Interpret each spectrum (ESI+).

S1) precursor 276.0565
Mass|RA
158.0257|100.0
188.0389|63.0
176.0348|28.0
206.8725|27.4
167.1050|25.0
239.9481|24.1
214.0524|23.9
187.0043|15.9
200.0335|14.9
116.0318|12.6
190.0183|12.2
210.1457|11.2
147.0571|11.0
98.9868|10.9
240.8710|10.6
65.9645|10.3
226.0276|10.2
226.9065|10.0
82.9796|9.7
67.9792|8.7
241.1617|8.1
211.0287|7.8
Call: No confident formula. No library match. It comes off at 558 s.

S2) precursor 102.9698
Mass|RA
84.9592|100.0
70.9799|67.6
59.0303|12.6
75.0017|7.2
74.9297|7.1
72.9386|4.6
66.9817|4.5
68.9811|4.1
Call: Likely inorganic or metal-containing ion. It comes off at 409 s.

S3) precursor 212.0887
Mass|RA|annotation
113.0200|100.0|C3H6NaO3+ loss of C5H9NO
130.0649|61.6|
166.0829|24.2|C7H13NNaO2+ loss of CH2O2
174.9072|19.8|
152.0677|5.2|C6H11NNaO2+ loss of C2H4O2
Call: Best ion formula, uncertain: C8H15NNaO4+. Another ion of the same compound would help confirm this. It comes off at 424 s.

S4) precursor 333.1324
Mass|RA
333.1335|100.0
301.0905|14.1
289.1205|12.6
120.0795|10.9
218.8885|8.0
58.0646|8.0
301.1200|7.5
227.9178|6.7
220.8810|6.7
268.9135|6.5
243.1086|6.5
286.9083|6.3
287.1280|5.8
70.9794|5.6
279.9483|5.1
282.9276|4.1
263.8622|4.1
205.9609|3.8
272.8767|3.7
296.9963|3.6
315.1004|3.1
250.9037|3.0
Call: Mass differences fit CH2O2 to 287.1280. No confident formula. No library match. It comes off at 398 s.

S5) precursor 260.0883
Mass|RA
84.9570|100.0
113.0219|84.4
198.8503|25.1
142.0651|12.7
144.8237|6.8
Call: Best ion formula, uncertain: C12H15NNaO4+. It comes off at 557 s.

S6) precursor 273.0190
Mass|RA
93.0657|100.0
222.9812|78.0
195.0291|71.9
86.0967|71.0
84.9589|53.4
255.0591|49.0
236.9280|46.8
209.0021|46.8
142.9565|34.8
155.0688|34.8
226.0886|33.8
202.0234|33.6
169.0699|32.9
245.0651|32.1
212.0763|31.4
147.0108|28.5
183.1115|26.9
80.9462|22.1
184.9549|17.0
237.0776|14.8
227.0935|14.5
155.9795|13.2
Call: Mass differences fit CH2O2 + H2O to 209.0021. No confident formula. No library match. It comes off at 535 s.

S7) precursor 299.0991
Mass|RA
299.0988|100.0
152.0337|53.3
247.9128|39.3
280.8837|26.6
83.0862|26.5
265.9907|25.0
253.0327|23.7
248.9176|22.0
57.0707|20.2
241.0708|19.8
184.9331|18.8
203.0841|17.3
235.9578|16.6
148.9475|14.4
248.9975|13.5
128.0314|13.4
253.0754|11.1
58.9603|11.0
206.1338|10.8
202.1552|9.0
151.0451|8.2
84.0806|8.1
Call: No confident formula. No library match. It comes off at 501 s.

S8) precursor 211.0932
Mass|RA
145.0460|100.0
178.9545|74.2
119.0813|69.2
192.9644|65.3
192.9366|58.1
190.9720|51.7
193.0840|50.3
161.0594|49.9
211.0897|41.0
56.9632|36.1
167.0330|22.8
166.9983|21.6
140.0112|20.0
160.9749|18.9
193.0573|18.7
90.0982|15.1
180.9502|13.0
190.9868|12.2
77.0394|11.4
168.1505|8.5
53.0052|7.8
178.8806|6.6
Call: Best ion formula, uncertain: C9H16NaO4+. Much of the strong signal is not assigned to this ion. It comes off at 552 s.

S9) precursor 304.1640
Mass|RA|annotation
159.0919|100.0|C10H11N2+
188.0701|69.3|C11H10NO2+
72.0799|63.5|C4H10N+
144.0803|49.7|C10H10N+
170.0599|46.8|C11H8NO+
287.1363|45.0|C16H19N2O3+ loss of NH3
132.0799|31.6|C9H10N+
258.8601|30.9|
205.0955|28.9|C11H13N2O2+ loss of C5H9NO
116.0672|25.0|
267.9147|19.8|
258.9236|18.1|
274.8521|17.2|
84.9581|16.4|
259.1402|16.3|
130.0490|15.2|C5H8NO3+
238.8896|15.1|
155.9087|11.7|
146.0562|11.3|C4H8N3O3+
239.8936|10.7|
175.0878|10.6|
197.0230|10.4|
Call: [M+H]+ of C16H21N3O3; a weak lead is Val-trp, CC(C)C(N)C(=O)NC(Cc1c[nH]c2ccccc12)C(=O)O or something close to it. Class: Carboxylic acids and derivatives. It comes off at 414 s.
Chance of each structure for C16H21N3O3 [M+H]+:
- 0.20 2-(2-aminopentanoylamino)-3-(1H-indol-3-yl)propanoic acid, CCCC(N)C(=O)NC(Cc1c[nH]c2ccccc12)C(=O)O
- 0.16 Val-trp, CC(C)C(N)C(=O)NC(Cc1c[nH]c2ccccc12)C(=O)O
- 0.12 tryptophylvaline, CC(C)C(NC(=O)C(N)Cc1c[nH]c2ccccc12)C(=O)O
- 0.03 CCCC(NC(=O)C(N)Cc1c[nH]c2ccccc12)C(=O)O (in silico)
- 0.49 none of these

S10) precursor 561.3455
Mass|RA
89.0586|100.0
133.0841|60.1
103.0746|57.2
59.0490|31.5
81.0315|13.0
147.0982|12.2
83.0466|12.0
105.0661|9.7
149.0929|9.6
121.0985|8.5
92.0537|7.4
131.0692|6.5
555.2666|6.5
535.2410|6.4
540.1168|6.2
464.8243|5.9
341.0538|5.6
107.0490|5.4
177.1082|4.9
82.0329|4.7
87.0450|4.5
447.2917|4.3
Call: No confident formula. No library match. It comes off at 596 s.

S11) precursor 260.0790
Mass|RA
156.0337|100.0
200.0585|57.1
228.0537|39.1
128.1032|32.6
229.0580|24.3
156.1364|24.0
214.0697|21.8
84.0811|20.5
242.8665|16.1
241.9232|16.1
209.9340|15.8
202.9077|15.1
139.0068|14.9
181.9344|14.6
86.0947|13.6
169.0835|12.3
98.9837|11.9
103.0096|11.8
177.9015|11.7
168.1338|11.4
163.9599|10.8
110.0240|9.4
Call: Best ion formula, uncertain: C7H18NO7S+. It comes off at 428 s.

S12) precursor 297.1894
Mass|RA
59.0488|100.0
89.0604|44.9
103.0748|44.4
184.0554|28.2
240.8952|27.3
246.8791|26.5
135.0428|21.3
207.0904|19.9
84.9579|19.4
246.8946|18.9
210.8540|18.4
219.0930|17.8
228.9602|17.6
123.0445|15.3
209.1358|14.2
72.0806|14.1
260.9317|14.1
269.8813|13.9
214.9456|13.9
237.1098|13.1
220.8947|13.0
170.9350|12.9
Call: Best ion formula, uncertain: C13H29O7+. Much of the strong signal is not assigned to this ion. It comes off at 458 s.

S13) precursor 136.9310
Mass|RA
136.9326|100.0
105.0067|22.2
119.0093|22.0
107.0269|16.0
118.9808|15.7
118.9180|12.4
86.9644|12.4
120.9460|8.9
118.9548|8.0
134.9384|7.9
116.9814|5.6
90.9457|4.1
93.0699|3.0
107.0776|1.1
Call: Likely inorganic or metal-containing ion. A better scan would help confirm this. It comes off at 588 s.

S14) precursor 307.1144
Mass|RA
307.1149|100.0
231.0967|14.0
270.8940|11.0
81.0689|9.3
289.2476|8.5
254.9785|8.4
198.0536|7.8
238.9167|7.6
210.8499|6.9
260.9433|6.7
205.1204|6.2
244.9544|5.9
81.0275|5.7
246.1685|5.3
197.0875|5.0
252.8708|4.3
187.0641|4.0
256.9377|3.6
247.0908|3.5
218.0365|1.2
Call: Best ion formula, uncertain: C14H20NaO6+. It comes off at 530 s.

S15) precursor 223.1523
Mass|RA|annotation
59.0488|100.0|C3H7O+
103.0749|36.2|C5H11O2+
84.9600|12.9|
186.9706|5.4|
133.0819|3.9|
157.0098|3.8|
56.9668|3.6|
156.9757|3.1|
Call: Best ion formula, uncertain: C10H23O5+. Another ion of the same compound would help confirm this. It comes off at 462 s.

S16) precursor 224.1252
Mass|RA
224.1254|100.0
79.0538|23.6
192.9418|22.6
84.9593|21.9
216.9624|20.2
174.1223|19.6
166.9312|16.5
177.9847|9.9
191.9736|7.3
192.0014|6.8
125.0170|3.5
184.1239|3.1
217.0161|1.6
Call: No confident formula. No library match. It comes off at 599 s.

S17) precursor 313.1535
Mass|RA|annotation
120.0800|100.0|C8H10N+
204.9807|32.0|
249.0058|20.2|
166.0841|8.4|
313.1580|7.4|
163.0350|6.8|
276.9827|6.6|
121.0831|6.1|
170.9681|6.0|
129.0995|6.0|
230.9078|5.4|
266.8635|5.1|
211.0939|4.9|
129.0088|4.7|
249.9195|4.7|
192.0029|4.6|
222.9893|4.4|
223.8495|4.0|
144.9959|3.5|
262.8934|3.4|
295.0061|3.4|
147.0481|3.3|
Call: [M+H]+ of C18H20N2O3; a weak lead is Phe-Phe, NC(Cc1ccccc1)C(=O)NC(Cc1ccccc1)C(=O)O or something close to it. It comes off at 524 s.
Chance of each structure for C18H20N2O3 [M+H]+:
- 0.56 Phe-Phe, NC(Cc1ccccc1)C(=O)NC(Cc1ccccc1)C(=O)O
- 0.44 none of these

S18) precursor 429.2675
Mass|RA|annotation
59.0496|100.0|C3H7O+
89.0596|51.5|C4H9O2+
226.1047|51.2|
103.0743|46.3|C5H11O2+
133.0857|38.5|C6H13O3+
177.1138|8.4|
400.1229|6.2|
87.0433|5.2|C4H7O2+
393.1769|4.6|
226.0732|4.3|
117.0875|3.4|
254.1172|3.4|
113.0199|3.0|
Call: Tentatively nonaethylene glycol monomethyl ether, COCCOCCOCCOCCOCCOCCOCCOCCOCCO (C19H40O10, [M+H]+). Class: Organooxygen compounds. It comes off at 540 s.
Chance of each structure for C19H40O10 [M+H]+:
- 0.69 nonaethylene glycol monomethyl ether, COCCOCCOCCOCCOCCOCCOCCOCCOCCO
- 0.31 none of these

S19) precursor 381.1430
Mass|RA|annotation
335.1367|100.0|C20H19N2O3+ loss of CH2O2
330.9092|24.4|
233.0689|19.4|C15H9N2O+
260.8679|16.9|
209.0215|16.2|
268.1242|12.8|
336.1447|10.6|C20H20N2O3+•
363.1845|10.1|
321.3472|10.0|
298.8152|10.0|
317.0760|8.8|
345.0629|8.7|
189.0422|8.3|
259.0859|8.0|C17H11N2O+
132.1020|7.7|
247.0847|7.7|C16H11N2O+
203.2034|7.6|
316.9390|7.3|
80.9481|7.2|
235.0213|7.1|
265.1347|7.1|
291.1091|6.7|
Call: Likely formula C21H20N2O5 ([M+H]+, ion C21H21N2O5+). It comes off at 459 s.

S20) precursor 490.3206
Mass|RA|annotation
103.0751|100.0|C5H11O2+ (*CCOCCOC)
59.0481|89.7|C3H7O+
89.0602|79.2|C4H9O2+
133.0844|67.8|C6H13O3+
147.1006|49.3|C7H15O3+ (*CCOCCOCCOC)
177.1113|28.3|C8H17O4+
167.1122|22.0|
339.7781|20.7|
337.1320|12.4|
490.3142|7.9|
355.0825|7.4|
291.1626|7.2|
50.0679|7.1|
429.2606|7.1|
113.0579|6.6|
199.0681|5.7|
473.2846|5.3|
432.6766|5.1|
191.1260|4.8|C9H19O4+ (*CCOCCOCCOCCOC)
265.1574|4.5|C19H21O+
472.1335|4.4|
472.2937|3.6|
Call: [M+NH4]+ of C21H44O11, probably COCCOCCOCCOCCOCCOCCOCCOCCOCCOCCO. It comes off at 563 s.
Chance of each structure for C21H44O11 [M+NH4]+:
- 0.71 COCCOCCOCCOCCOCCOCCOCCOCCOCCOCCO
- 0.29 none of these

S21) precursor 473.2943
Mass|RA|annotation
89.0590|100.0|C4H9O2+
59.0488|94.1|C3H7O+
103.0747|84.5|C5H11O2+
133.0846|72.4|C6H13O3+
147.1004|36.2|C7H15O3+
177.1088|8.9|
90.0638|6.5|
74.0589|6.2|
323.0920|5.8|
75.0440|5.5|C3H7O2+
292.8004|5.5|
87.0418|5.3|
131.0694|4.3|C6H11O3+
455.2788|4.2|
221.1382|3.9|
104.0781|3.5|
355.9683|3.0|
Call: Tentatively COCCOCCOCCOCCOCCOCCOCCOCCOCCOCCO (C21H44O11, [M+H]+). Class: Organooxygen compounds. It comes off at 560 s.
Chance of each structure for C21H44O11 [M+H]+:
- 0.52 COCCOCCOCCOCCOCCOCCOCCOCCOCCOCCO
- 0.48 none of these

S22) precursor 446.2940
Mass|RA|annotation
59.0493|100.0|C3H7O+
89.0583|90.3|C4H9O2+
133.0864|59.7|C6H13O3+
103.0740|57.5|C5H11O2+ (*CCOCCOC)
147.1014|16.8|C7H15O3+ (*CCOCCOCCOC)
429.2666|14.0|C19H41O10+ loss of NH3
87.0455|13.6|
295.0915|12.9|
434.1465|12.2|
191.1260|9.4|C9H19O4+ (*CCOCCOCCOCCOC)
410.8982|9.3|
358.9127|8.9|
80.9449|8.1|
177.1118|8.0|C8H17O4+
214.0759|7.8|
170.0479|7.8|
127.0383|7.6|C6H7O3+
129.0632|7.5|
243.0691|7.4|C7H15O9+
384.1096|6.9|
271.0594|6.2|
91.0721|6.1|
Call: [M+NH4]+ of C19H40O10, probably nonaethylene glycol monomethyl ether, COCCOCCOCCOCCOCCOCCOCCOCCOCCO. It comes off at 540 s.
Chance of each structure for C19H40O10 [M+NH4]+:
- 0.71 nonaethylene glycol monomethyl ether, COCCOCCOCCOCCOCCOCCOCCOCCOCCO
- 0.29 none of these

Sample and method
Source: Mus musculus
Acquired on: 6545 Q-TOF LC/MS
Health: healthy
Material: bronchoalveolar lavage fluid
Latitude and longitude as deposited: 40.00 N, 83.02 W
Treatment: no ARDS, untreated
Extract: chloroform-methanol-water (1:3:1)
Study: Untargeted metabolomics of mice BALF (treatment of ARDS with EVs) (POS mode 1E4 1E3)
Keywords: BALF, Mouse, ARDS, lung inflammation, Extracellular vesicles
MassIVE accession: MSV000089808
